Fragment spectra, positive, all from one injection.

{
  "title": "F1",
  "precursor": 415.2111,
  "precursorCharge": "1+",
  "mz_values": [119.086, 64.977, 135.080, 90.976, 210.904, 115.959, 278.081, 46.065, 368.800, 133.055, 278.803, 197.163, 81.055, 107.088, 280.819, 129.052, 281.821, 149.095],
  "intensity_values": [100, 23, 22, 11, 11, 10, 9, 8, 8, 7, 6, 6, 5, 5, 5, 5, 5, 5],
  "ann": ["C9H11+", "", "C9H11O+", "", "", "", "", "", "", "", "", "", "", "", "", "C4H10NaO3+", "", "C10H13O+"]
}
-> Tentative composition C22H32NaO6+.

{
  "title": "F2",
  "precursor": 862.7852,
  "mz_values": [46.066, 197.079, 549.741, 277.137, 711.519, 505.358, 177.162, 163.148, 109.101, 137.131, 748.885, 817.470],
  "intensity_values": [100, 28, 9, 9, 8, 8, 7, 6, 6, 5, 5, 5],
  "ann": ["", "", "", "", "", "", "", "C12H19+", "C8H13+", "C10H17+", "", ""]
}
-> Tentative composition C54H104NO6+.

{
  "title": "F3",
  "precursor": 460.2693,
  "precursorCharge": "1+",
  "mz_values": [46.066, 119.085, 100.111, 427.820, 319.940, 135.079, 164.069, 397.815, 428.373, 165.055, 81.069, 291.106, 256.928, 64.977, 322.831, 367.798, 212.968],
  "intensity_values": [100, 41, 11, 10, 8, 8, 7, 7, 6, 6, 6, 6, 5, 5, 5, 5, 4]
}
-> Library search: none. Tentative formulas, best first: C26H38NO6+ (48% of fragment height). Fragments with one fitting formula: 46.066 C2H8N+.

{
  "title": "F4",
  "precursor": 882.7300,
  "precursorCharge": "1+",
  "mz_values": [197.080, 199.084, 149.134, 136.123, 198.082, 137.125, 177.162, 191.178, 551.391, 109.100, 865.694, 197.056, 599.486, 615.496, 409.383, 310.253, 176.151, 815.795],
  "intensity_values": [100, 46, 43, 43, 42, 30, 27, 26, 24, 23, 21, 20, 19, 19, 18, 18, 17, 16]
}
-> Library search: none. No confident formula.

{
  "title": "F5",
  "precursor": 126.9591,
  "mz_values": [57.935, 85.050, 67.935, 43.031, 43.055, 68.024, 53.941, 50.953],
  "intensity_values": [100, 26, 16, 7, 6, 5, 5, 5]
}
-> Likely inorganic or metal-containing ion.

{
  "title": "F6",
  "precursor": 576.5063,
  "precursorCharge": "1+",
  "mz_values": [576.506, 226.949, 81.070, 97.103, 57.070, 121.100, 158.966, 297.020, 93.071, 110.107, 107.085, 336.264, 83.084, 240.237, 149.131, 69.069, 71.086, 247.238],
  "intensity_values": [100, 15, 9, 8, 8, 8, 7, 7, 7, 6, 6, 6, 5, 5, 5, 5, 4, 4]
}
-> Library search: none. No confident formula. Fragments with one fitting formula: 93.071 C7H9+, 83.084 C6H11+, 81.070 C6H9+, 71.086 C5H11+, 69.069 C5H9+, 57.070 C4H9+.

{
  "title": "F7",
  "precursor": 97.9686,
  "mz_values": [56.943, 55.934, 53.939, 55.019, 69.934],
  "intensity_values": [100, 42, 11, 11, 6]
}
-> Likely inorganic or metal-containing ion.

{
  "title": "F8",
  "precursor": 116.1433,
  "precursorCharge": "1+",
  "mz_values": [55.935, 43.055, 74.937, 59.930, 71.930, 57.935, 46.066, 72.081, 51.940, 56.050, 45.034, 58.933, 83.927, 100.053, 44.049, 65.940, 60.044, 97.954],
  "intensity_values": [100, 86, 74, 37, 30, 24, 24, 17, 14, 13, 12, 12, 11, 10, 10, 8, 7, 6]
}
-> Likely formula C7H17N ([M+H]+, ion C7H18N+). Some main peaks are unassigned, so the spectrum may be mixed.

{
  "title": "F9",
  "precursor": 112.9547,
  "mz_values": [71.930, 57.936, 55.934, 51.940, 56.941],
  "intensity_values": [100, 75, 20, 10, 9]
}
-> Likely inorganic or metal-containing ion.

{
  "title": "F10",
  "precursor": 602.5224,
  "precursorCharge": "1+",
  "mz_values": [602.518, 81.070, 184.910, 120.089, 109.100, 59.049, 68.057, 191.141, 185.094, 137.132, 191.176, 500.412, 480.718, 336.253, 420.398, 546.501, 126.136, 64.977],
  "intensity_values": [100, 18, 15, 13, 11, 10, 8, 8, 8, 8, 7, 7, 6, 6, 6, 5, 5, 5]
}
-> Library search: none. No confident formula. Fragments with one fitting formula: 137.132 C10H17+, 81.070 C6H9+, 59.049 C3H7O+.

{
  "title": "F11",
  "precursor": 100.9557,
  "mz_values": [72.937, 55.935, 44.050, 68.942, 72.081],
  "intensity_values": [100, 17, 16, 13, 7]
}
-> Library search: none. No confident formula. Precursor loses CH3NO to 55.935.

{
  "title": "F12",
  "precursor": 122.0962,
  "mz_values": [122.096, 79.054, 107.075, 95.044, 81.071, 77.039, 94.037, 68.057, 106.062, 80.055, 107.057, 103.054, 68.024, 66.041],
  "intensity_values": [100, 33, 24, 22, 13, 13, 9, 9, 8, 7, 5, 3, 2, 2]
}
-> The ion is C8H12N+.

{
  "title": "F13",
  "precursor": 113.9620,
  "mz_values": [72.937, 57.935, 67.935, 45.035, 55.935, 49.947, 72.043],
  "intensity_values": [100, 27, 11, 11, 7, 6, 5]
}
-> Likely inorganic or metal-containing ion.

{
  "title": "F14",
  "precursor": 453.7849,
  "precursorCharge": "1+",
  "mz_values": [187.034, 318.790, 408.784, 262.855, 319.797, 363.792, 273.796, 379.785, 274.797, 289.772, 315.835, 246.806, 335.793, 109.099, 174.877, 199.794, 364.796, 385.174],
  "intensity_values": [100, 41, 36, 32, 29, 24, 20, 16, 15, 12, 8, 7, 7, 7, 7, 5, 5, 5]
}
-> Likely inorganic or metal-containing ion.

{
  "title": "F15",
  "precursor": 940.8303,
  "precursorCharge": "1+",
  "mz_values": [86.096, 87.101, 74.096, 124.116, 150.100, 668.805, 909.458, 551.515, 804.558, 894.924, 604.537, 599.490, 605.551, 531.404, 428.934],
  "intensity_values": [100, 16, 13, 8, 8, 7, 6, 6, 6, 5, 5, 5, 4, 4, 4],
  "ann": ["C5H12N+", "", "C4H12N+", "", "", "", "", "C39H67O+", "", "", "", "", "C39H73O4+", "C33H55O5+", ""]
}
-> Tentative composition C60H110NO6+.

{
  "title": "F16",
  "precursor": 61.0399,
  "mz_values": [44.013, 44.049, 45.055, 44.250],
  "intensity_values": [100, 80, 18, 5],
  "ann": ["CH2NO+ loss of NH3", "", "", ""]
}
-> Tentative composition CH5N2O+.
Structure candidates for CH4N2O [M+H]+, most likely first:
  Urea, NC(N)=O, p=45%
  something else, p=55%

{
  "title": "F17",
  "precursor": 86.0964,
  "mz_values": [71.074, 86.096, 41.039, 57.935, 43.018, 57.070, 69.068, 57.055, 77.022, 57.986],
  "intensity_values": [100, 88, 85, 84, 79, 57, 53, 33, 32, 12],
  "ann": ["", "C5H12N+ (precursor)", "C3H5+ loss of C2H7N", "", "", "C4H9+ loss of CH3N", "C5H9+ loss of NH3", "", "", ""]
}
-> Likely formula C5H11N ([M+H]+, ion C5H12N+).

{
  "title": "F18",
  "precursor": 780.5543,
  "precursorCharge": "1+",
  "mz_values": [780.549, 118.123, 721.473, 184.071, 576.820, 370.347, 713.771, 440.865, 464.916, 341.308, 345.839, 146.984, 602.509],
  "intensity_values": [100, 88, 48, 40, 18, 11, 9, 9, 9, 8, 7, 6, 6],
  "ann": ["C44H79NO8P+ (precursor)", "C6H16NO+", "C41H70O8P+ loss of C3H9N", "", "", "C26H44N+", "", "", "", "", "", "C4H4O4P+", ""]
}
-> Likely formula C44H78NO8P ([M+H]+, ion C44H79NO8P+).

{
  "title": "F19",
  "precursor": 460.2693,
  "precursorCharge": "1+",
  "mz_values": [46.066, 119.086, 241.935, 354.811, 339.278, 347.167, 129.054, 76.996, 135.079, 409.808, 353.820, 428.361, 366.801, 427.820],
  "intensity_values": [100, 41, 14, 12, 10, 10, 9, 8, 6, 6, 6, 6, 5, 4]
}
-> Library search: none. No confident formula. Fragments with one fitting formula: 119.086 C9H11+, 46.066 C2H8N+.

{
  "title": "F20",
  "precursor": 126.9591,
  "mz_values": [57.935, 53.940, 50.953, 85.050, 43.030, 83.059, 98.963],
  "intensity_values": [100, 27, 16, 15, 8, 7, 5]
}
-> Likely inorganic or metal-containing ion.

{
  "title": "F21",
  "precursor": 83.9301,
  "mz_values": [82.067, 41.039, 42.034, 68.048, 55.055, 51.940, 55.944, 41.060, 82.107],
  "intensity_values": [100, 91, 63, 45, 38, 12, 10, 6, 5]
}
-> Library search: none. No confident formula.

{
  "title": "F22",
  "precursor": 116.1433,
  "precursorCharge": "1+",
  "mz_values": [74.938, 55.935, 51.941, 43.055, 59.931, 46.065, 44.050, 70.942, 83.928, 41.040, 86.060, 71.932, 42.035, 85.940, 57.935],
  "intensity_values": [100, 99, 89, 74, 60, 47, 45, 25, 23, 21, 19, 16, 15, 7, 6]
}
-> Likely formula C7H17N ([M+H]+, ion C7H18N+). Some main peaks are unassigned, so the spectrum may be mixed.

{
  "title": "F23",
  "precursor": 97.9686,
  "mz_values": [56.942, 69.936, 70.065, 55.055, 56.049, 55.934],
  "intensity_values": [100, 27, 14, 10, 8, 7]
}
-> Likely inorganic or metal-containing ion.

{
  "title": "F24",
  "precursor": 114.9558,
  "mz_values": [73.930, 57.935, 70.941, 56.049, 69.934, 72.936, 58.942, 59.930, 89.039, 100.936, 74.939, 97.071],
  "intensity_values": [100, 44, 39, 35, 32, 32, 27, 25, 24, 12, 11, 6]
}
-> Likely inorganic or metal-containing ion.

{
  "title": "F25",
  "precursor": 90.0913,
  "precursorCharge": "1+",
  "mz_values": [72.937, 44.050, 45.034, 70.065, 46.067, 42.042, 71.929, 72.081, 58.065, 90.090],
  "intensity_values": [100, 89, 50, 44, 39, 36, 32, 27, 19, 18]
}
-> Likely formula C4H11NO ([M+H]+, ion C4H12NO+).

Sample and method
Organism or sample type: Homo sapiens
Instrument: 6545 Q-TOF LC/MS
Data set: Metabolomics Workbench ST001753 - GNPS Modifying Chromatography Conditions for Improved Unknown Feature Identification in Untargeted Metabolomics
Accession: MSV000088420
